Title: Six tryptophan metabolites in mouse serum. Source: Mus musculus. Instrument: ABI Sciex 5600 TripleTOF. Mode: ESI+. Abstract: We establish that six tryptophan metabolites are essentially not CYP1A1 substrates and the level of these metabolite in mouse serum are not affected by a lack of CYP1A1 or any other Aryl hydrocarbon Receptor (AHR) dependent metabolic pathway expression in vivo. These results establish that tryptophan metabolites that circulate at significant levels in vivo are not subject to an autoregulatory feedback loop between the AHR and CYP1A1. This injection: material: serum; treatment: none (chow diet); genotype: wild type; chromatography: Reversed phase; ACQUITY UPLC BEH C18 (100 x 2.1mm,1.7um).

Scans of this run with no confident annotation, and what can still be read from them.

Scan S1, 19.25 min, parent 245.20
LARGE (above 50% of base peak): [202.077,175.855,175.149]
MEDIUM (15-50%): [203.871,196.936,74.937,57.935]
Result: Likely inorganic or metal-containing ion. This scan alone may not settle the call.

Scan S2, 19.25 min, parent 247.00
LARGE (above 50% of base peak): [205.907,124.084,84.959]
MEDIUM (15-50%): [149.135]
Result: Likely inorganic or metal-containing ion. This scan alone may not settle the call.

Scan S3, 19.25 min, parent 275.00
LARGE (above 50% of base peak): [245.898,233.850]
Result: Likely inorganic or metal-containing ion. This scan alone may not settle the call.

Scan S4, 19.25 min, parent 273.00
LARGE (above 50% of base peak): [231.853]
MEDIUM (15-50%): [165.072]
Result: Likely inorganic or metal-containing ion. This scan alone may not settle the call.

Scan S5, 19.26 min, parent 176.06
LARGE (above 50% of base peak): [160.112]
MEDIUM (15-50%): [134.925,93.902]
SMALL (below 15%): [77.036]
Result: Likely inorganic or metal-containing ion. This scan alone may not settle the call.

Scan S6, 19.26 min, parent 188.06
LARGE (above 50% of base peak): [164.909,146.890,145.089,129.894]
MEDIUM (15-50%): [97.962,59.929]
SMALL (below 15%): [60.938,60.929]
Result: Likely inorganic or metal-containing ion. This scan alone may not settle the call.

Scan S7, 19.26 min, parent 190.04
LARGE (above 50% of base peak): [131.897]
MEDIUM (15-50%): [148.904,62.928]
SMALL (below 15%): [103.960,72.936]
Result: Likely inorganic or metal-containing ion. This scan alone may not settle the call.

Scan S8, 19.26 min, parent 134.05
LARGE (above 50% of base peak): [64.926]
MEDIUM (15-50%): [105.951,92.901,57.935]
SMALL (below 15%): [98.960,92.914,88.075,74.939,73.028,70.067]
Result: Likely inorganic or metal-containing ion.

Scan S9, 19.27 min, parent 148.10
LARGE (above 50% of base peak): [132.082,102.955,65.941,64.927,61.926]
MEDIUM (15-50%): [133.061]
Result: Likely inorganic or metal-containing ion. This scan alone may not settle the call.

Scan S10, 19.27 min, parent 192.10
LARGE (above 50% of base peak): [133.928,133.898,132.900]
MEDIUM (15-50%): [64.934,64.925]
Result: Likely inorganic or metal-containing ion. This scan alone may not settle the call.

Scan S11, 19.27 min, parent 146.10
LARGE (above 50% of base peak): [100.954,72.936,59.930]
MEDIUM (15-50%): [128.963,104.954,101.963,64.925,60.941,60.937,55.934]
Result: Likely inorganic or metal-containing ion.

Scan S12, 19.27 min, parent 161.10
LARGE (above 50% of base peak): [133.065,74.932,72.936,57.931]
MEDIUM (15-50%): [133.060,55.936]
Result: Likely inorganic or metal-containing ion. This scan alone may not settle the call.

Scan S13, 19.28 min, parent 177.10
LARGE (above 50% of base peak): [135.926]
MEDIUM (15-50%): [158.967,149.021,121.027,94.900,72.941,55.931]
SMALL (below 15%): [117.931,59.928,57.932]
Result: Likely inorganic or metal-containing ion. This scan alone may not settle the call.

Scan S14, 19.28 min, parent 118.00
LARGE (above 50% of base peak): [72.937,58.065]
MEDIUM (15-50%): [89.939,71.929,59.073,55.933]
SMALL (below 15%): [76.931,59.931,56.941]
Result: Likely inorganic or metal-containing ion.

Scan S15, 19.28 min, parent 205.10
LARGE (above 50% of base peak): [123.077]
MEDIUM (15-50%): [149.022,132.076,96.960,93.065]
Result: Likely inorganic or metal-containing ion. This scan alone may not settle the call.

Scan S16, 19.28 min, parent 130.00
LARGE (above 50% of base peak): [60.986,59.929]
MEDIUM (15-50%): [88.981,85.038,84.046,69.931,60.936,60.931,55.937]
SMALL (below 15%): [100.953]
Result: Likely inorganic or metal-containing ion. This scan alone may not settle the call.

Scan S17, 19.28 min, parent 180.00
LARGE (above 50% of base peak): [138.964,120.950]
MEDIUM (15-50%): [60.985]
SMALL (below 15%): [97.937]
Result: Likely inorganic or metal-containing ion.

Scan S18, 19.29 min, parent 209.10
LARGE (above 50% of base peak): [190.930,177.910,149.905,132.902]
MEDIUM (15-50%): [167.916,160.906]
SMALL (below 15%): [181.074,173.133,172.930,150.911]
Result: Likely inorganic or metal-containing ion.

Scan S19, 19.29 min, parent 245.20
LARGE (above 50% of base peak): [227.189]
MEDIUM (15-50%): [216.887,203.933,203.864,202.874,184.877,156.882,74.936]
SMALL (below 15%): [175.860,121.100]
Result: Likely inorganic or metal-containing ion. This scan alone may not settle the call.

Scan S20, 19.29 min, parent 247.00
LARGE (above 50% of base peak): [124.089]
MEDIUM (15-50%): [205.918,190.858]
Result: Likely inorganic or metal-containing ion. This scan alone may not settle the call.

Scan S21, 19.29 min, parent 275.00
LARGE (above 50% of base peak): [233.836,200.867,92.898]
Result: Likely inorganic or metal-containing ion. This scan alone may not settle the call.

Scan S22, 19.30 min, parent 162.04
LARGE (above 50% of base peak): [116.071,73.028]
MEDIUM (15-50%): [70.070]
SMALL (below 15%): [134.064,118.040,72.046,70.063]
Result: Fragments with one fitting formula: 73.028 C3H5O2+.

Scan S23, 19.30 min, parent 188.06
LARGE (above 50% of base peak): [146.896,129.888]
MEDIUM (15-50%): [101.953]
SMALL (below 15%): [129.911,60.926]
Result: Likely inorganic or metal-containing ion. This scan alone may not settle the call.

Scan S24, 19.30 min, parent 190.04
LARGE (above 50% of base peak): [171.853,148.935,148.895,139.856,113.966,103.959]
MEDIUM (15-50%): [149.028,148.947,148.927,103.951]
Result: Likely inorganic or metal-containing ion. This scan alone may not settle the call.

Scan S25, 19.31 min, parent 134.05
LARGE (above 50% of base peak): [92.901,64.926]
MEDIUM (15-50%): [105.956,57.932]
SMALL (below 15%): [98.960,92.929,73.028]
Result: Likely inorganic or metal-containing ion.

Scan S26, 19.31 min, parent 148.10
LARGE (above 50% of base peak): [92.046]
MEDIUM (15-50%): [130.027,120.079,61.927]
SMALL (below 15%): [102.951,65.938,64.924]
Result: Likely inorganic or metal-containing ion. This scan alone may not settle the call.

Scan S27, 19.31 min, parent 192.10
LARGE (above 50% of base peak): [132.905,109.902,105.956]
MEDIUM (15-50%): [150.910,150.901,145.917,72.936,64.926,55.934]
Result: Likely inorganic or metal-containing ion. This scan alone may not settle the call.

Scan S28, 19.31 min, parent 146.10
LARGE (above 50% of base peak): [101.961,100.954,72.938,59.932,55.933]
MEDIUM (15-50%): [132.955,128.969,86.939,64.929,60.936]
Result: Likely inorganic or metal-containing ion.

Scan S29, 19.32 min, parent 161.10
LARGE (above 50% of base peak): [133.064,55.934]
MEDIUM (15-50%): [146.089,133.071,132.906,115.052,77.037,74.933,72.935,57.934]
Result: Likely inorganic or metal-containing ion. This scan alone may not settle the call.

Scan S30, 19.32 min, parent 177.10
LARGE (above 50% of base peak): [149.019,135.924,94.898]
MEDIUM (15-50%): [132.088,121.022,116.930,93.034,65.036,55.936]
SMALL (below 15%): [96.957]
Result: Likely inorganic or metal-containing ion. This scan alone may not settle the call.

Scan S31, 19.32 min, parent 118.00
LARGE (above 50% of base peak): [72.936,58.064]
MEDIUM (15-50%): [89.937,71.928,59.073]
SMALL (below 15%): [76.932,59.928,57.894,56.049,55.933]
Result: Likely inorganic or metal-containing ion.

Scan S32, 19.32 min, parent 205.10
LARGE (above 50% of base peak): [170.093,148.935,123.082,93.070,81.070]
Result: Likely inorganic or metal-containing ion. This scan alone may not settle the call.

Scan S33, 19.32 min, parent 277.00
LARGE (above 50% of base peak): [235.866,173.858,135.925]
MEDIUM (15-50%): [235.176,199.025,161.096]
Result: Likely inorganic or metal-containing ion. This scan alone may not settle the call.

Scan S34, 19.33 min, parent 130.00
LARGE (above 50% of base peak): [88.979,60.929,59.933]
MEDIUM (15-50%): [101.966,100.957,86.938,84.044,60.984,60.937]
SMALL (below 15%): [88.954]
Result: Likely inorganic or metal-containing ion.
